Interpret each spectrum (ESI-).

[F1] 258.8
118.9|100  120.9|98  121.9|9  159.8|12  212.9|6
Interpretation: Reads as inorganic or metal-containing ion. A better scan would help confirm this. Eluted at 1.0 min.

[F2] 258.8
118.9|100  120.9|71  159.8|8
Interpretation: Reads as inorganic or metal-containing ion. A better scan would help confirm this. Eluted at 1.1 min.

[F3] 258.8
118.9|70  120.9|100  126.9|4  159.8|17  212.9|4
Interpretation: Reads as inorganic or metal-containing ion. A better scan would help confirm this. Eluted at 1.0 min.

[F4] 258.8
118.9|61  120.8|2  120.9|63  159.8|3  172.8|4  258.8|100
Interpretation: Reads as inorganic or metal-containing ion. A better scan would help confirm this. Eluted at 0.9 min.

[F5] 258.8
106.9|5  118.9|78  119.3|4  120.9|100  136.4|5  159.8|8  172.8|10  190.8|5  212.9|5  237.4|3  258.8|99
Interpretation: Reads as inorganic or metal-containing ion. A better scan would help confirm this. Eluted at 0.9 min.

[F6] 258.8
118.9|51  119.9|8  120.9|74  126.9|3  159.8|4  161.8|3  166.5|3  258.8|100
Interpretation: Reads as inorganic or metal-containing ion. A better scan would help confirm this. Eluted at 0.9 min.

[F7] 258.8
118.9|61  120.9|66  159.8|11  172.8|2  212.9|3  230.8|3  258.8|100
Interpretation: Reads as inorganic or metal-containing ion. A better scan would help confirm this. Eluted at 1.0 min.

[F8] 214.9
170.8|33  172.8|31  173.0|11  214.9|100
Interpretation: Reads as inorganic or metal-containing ion. A better scan would help confirm this. Eluted at 0.9 min.

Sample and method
Organism or sample type: Asparagopsis taxiformis
Instrument: Bruker timsTOF
Material: gametophyte thalli
Sampling year: 2021
Time: Fall
Run details: fractiontype: D'; temp: 27
Title: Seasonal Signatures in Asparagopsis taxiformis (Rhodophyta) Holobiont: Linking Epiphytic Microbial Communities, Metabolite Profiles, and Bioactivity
